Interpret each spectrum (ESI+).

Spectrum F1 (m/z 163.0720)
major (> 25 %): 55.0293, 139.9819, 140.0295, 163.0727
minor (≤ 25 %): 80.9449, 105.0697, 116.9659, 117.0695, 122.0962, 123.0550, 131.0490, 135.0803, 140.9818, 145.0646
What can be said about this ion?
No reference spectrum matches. No formula scored well. Fragments with one fitting formula: 123.0550 C6H7N2O+, 55.0293 C2H3N2+. Observed at 208 s.

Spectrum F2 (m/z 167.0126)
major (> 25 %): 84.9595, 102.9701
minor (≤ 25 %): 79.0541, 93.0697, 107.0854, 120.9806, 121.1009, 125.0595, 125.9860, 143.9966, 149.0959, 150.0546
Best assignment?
Likely inorganic or metal-containing ion. Observed at 208 s.

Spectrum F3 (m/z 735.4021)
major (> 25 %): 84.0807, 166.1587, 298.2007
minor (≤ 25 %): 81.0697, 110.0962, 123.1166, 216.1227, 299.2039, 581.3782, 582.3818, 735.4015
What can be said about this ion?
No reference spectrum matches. No formula scored well. Fragments with one fitting formula: 166.1587 C11H20N+, 123.1166 C9H15+, 110.0962 C7H12N+, 84.0807 C5H10N+. Observed at 209 s.

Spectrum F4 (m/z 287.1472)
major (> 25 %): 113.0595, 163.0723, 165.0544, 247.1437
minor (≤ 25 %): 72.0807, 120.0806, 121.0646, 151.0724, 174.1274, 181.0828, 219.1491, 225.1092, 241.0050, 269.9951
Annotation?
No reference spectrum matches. No formula scored well. Fragments with one fitting formula: 121.0646 C8H9O+, 120.0806 C8H10N+, 113.0595 C6H9O2+, 72.0807 C4H10N+. Observed at 210 s.

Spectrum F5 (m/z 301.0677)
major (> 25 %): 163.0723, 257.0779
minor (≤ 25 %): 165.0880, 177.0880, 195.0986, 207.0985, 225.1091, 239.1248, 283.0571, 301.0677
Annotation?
Ion C14H14NaO6+, likely [M+Na]+ of C14H14O6; structure open. Observed at 212 s.

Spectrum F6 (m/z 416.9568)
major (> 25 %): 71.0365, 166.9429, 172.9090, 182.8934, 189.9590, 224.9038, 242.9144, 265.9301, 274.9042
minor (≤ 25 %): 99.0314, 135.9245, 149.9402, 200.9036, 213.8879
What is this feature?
Likely inorganic or metal-containing ion. Observed at 212 s.

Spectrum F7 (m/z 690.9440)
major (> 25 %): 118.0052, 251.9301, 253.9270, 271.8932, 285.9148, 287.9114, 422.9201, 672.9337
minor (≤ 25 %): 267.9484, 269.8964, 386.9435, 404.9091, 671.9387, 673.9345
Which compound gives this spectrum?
Likely inorganic or metal-containing ion. Observed at 212 s.

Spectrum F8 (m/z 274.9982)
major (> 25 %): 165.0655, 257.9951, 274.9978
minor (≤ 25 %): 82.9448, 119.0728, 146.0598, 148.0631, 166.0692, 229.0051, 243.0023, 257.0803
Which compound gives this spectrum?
Likely calcium adduct ion: CaC7H10N3O4Cl+. Observed at 213 s.

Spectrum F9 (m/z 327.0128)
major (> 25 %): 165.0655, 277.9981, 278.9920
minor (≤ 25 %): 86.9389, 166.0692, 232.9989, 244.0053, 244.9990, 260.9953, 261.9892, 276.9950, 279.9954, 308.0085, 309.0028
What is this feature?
Likely metal adduct ion. Observed at 214 s.

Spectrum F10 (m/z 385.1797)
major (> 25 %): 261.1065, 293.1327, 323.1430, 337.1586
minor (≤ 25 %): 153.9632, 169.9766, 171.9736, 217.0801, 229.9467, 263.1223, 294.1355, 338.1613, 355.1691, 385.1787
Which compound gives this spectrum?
Tentatively COCN(CO)c1nc(N(CO)COC)nc(N(COC)COC)n1 (C13H26N6O6, [M+Na]+). Observed at 215 s.
Chance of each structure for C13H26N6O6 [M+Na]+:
COCN(CO)c1nc(N(CO)COC)nc(N(COC)COC)n1 (51%)
COCN(COC)c1nc(N(CO)CO)nc(N(COC)COC)n1 (10%)
not listed (39%)
Peak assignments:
261.1065: C8H15N5O5+•
263.1223: C9H16N6NaO2+
293.1327: C10H18N6NaO3+ (C3H8O3 lost)
323.1430: C11H20N6NaO4+ (C2H6O2 lost)
337.1586: C12H22N6NaO4+ (CH4O2 lost)
355.1691: C12H24N6NaO5+ (CH2O lost)
385.1787: C13H26N6NaO6+ precursor

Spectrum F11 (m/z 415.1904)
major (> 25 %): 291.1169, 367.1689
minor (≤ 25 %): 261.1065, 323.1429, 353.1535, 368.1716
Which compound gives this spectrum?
Tentatively COCOCN(CO)c1nc(N(CO)COC)nc(N(COC)COC)n1 or a related isomer (C14H28N6O7, [M+Na]+). Another ion of the same compound would help confirm this. Observed at 215 s.
Peak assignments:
261.1065: C8H15N5O5+•
291.1169: C9H17N5O6+•
323.1429: C11H20N6NaO4+ (C3H8O3 lost)
353.1535: C12H22N6NaO5+ (C2H6O2 lost)
367.1689: C13H24N6NaO5+ (CH4O2 lost)

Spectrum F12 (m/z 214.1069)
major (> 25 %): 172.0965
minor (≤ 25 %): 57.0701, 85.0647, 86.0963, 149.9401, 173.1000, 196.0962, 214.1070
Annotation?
Ion C10H16NO4+, likely [M+H]+ of C10H15NO4; structure open. Observed at 215 s.
Peak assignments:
57.0701: C4H9+
85.0647: C5H9O+
86.0963: C5H12N+
172.0965: C8H14NO3+ (C2H2O lost)
214.1070: C10H16NO4+ precursor

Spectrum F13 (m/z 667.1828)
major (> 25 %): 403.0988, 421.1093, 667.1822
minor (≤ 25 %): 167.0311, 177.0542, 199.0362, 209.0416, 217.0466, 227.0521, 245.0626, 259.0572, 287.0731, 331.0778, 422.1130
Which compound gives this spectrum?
Tentatively COc1cc(C=CC(=O)OC2C(O)C(CO)OC2(COC(C)=O)OC2OC(COC(C)=O)C(O)C(O)C2OC(C)=O)ccc1O or a related isomer (C28H36O17, [M+Na]+). Observed at 216 s.
Peak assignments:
167.0311: C6H8NaO4+
177.0542: C10H9O3+
199.0362: C10H8NaO3+
209.0416: C8H10NaO5+
217.0466: C10H10NaO4+
227.0521: C8H12NaO6+
245.0626: C8H14NaO7+
259.0572: C12H12NaO5+
287.0731: C10H16NaO8+
331.0778: C15H16NaO7+
403.0988: C18H20NaO9+
421.1093: C18H22NaO10+
667.1822: C28H36NaO17+ precursor

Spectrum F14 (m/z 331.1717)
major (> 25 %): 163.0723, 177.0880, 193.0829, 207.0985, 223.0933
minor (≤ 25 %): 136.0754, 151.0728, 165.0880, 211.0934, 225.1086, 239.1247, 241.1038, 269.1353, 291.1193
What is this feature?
Best ion formula, uncertain: C12H23N6O5+. A better scan would help confirm this. Observed at 217 s.
Chance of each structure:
COCN(COC)c1nc(NC=O)nc(N(COC)COC)n1 as [M+H]+ (6%)
COCN(CO)c1nc(N(CO)COC)nc(N(CO)COC)n1 as [M+H-H2O]+ (4%)
COCN(CO)c1nc(N(CO)CO)nc(N(COC)COC)n1 as [M+H-H2O]+ (3%)
not listed (87%)
Peak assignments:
136.0754: C8H10NO+
163.0723: C6H7N6+
165.0880: C6H9N6+
177.0880: C7H9N6+
211.0934: C7H11N6O2+
225.1086: C8H13N6O2+
239.1247: C9H15N6O2+ (C3H8O3 lost)
241.1038: C8H13N6O3+ (C4H10O2 lost)
269.1353: C10H17N6O3+ (C2H6O2 lost)

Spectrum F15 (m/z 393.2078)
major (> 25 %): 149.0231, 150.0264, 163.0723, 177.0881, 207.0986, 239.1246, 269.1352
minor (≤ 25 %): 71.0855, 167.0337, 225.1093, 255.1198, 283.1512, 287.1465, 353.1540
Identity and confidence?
Tentatively COCOCN(CO)c1nc(N(CO)COC)nc(N(COC)COC)n1 or a related isomer (C14H28N6O7, [M+H]+). Observed at 217 s.
Chance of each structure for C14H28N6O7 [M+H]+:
COCOCN(CO)c1nc(N(CO)COC)nc(N(COC)COC)n1 (33%)
not listed (67%)
Peak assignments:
71.0855: C5H11+
149.0231: C8H5O3+
163.0723: C6H7N6+
167.0337: C8H7O4+
177.0881: C7H9N6+
207.0986: C8H11N6O+
283.1512: C11H19N6O3+
287.1465: C10H19N6O4+

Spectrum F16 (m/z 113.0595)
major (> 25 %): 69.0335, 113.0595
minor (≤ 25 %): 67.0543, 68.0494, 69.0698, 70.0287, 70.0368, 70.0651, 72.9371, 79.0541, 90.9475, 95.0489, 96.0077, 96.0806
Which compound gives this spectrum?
Tentatively (Hydroxyethyl)methacrylate, C=C(C)C(=O)OCCO (C6H10O3, [M+H-H2O]+). Observed at 217 s.
Chance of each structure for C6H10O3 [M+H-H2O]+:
(Hydroxyethyl)methacrylate, C=C(C)C(=O)OCCO (67%)
not listed (33%)
Peak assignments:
67.0543: C5H7+ (CH2O2 lost)
69.0335: C4H5O+ (C2H4O lost)
69.0698: C5H9+ (CO2 lost)
95.0489: C6H7O+ (H2O lost)
113.0595: C6H9O2+ precursor

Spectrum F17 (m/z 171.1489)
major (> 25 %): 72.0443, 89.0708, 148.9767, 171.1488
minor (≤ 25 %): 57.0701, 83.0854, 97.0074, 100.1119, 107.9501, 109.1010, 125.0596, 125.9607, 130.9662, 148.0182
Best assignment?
Tentatively 3-Cyclohexyl-1,1-dimethylurea, CN(C)C(=O)NC1CCCCC1 (C9H18N2O, [M+H]+). Observed at 218 s.
Chance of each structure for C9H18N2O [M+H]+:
3-Cyclohexyl-1,1-dimethylurea, CN(C)C(=O)NC1CCCCC1 (57%)
not listed (43%)
Peak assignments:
57.0701: C4H9+
72.0443: C3H6NO+ (C6H13N lost)
83.0854: C6H11+ (C3H8N2O lost)
89.0708: C3H9N2O+ (C6H10 lost)
100.1119: C6H14N+ (C3H5NO lost)
109.1010: C8H13+ (CH6N2O lost)
171.1488: C9H19N2O+ precursor

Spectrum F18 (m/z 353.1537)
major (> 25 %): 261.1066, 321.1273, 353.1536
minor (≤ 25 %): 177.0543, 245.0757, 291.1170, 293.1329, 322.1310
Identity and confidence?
Best ion formula, uncertain: C12H22N6NaO5+. Another ion of the same compound would help confirm this. Observed at 218 s.
Peak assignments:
261.1066: C9H14N6NaO2+ (C3H8O3 lost)
291.1170: C10H16N6NaO3+ (C2H6O2 lost)
293.1329: C10H18N6NaO3+ (C2H4O2 lost)
321.1273: C11H18N6NaO4+ (CH4O lost)
353.1536: C12H22N6NaO5+ precursor

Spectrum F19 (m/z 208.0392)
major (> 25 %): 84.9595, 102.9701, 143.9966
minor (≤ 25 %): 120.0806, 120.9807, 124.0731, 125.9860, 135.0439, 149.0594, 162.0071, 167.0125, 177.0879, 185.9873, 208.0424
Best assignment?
Likely calcium adduct ion: CaC7H10N3O2+. Observed at 220 s.

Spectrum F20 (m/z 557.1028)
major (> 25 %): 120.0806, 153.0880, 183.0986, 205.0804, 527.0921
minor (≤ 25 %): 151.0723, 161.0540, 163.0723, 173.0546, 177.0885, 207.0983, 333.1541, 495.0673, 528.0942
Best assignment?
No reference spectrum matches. No formula scored well. Precursor loses CH2O to 527.0921. Fragments with one fitting formula: 120.0806 C8H10N+. Observed at 220 s.

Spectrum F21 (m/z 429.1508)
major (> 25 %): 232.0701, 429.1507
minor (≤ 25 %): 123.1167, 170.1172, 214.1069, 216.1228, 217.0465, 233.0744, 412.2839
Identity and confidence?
Ion C21H26NaO8+, likely [M+Na]+ of C21H26O8; structure open. A better scan would help confirm this. Observed at 220 s.
Peak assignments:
217.0465: C10H10NaO4+
232.0701: C11H13NaO4+•
429.1507: C21H26NaO8+ precursor

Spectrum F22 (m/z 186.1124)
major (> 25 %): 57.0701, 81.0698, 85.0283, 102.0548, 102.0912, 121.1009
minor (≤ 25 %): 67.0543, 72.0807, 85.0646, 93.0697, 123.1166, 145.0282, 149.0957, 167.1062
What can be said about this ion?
Ion C9H16NO3+, likely [M+H]+ of C9H15NO3; structure open. Observed at 221 s.
Chance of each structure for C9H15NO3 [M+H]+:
CC(=O)CC(=O)NC(=O)CC(C)C (in silico) (7%)
2-methyl-N-(3-oxobutanoyl)butanamide, CCC(C)C(=O)NC(=O)CC(C)=O (6%)
N-(3-oxobutanoyl)pentanamide, CCCCC(=O)NC(=O)CC(C)=O (4%)
not listed (83%)
Peak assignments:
57.0701: C4H9+
67.0543: C5H7+
72.0807: C4H10N+
81.0698: C6H9+
85.0283: C4H5O2+
85.0646: C5H9O+
93.0697: C7H9+ (C2H7NO3 lost)
102.0548: C4H8NO2+ (C5H8O lost)
102.0912: C5H12NO+ (C4H4O2 lost)

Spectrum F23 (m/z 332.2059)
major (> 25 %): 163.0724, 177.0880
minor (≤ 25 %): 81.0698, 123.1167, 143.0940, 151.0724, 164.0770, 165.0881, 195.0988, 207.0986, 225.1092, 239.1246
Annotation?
Best ion formula, uncertain: C16H30NO6+. Another ion of the same compound would help confirm this. Much of the strong signal is not assigned to this ion. Observed at 222 s.

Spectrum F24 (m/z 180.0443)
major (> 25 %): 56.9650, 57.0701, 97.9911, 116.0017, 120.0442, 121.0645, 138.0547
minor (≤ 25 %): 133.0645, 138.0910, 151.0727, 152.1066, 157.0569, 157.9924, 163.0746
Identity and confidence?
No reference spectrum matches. No formula scored well. Fragments with one fitting formula: 57.0701 C4H9+. Observed at 222 s.

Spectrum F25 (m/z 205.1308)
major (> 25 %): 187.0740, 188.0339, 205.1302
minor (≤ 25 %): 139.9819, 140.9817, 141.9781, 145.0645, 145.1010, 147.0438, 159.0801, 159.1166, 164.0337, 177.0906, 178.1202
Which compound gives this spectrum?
Best ion formula, uncertain: C10H18N2NaO+. A better scan would help confirm this. Much of the strong signal is not assigned to this ion. Observed at 224 s.

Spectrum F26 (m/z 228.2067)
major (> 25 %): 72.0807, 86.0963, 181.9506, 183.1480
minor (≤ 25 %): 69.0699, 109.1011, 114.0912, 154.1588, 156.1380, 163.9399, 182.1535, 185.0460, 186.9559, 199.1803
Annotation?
The ion is C12H26N3O+. A better scan would help confirm this. Observed at 224 s.
Peak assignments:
69.0699: C5H9+
72.0807: C4H10N+
86.0963: C5H12N+
109.1011: C8H13+
114.0912: C6H12NO+
154.1588: C10H20N+ (C2H6N2O lost)
156.1380: C9H18NO+ (C3H8N2 lost)
182.1535: C11H20NO+ (CH6N2 lost)
183.1480: C10H19N2O+ (C2H7N lost)
199.1803: C11H23N2O+ (CH3N lost)

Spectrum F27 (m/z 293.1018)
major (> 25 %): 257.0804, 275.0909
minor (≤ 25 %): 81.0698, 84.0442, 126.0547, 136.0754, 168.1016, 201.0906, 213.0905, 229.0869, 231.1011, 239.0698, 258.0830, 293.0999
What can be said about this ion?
Likely Altenuene, COc1cc(O)c2c(c1)C1=CC(O)C(O)CC1(C)OC2=O (C15H16O6, [M+H]+). Observed at 226 s.
Chance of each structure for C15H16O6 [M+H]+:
Altenuene, COc1cc(O)c2c(c1)C1=CC(O)C(O)CC1(C)OC2=O (90%)
not listed (10%)
Peak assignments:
81.0698: C6H9+
201.0906: C13H13O2+ (C2H4O4 lost)
213.0905: C14H13O2+ (CH4O4 lost)
231.1011: C14H15O3+ (CH2O3 lost)
239.0698: C15H11O3+ (3 H2O lost)
257.0804: C15H13O4+ (2 H2O lost)
275.0909: C15H15O5+ (H2O lost)
293.0999: C15H17O6+ precursor

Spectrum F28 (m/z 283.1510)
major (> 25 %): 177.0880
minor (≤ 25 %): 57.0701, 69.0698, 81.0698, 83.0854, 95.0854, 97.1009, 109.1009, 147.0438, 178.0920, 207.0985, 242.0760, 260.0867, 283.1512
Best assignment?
Best ion formula, uncertain: C13H24NaO5+. May be an in-source fragment. Observed at 227 s.
Peak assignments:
57.0701: C4H9+
81.0698: C6H9+
83.0854: C6H11+
177.0880: C9H14NaO2+
207.0985: C10H16NaO3+ (C3H8O2 lost)
283.1512: C13H24NaO5+ precursor

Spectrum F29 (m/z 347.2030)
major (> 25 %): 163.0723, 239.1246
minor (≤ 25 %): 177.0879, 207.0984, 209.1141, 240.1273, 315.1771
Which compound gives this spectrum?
Tentatively COCNc1nc(N(COC)COC)nc(N(COC)COC)n1 (C13H26N6O5, [M+H]+). Observed at 227 s.
Chance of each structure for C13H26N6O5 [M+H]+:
COCNc1nc(N(COC)COC)nc(N(COC)COC)n1 (69%)
not listed (31%)
Peak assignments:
163.0723: C6H7N6+
177.0879: C7H9N6+

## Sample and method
Mass spectrometer: Q Exactive
Extract: ethyl acetate
Method: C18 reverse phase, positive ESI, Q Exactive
Time: 3 weeks
Material: fungal culture extract
Run type: medium control
Title: Chemical and Genetic Fungal Diversity
Repository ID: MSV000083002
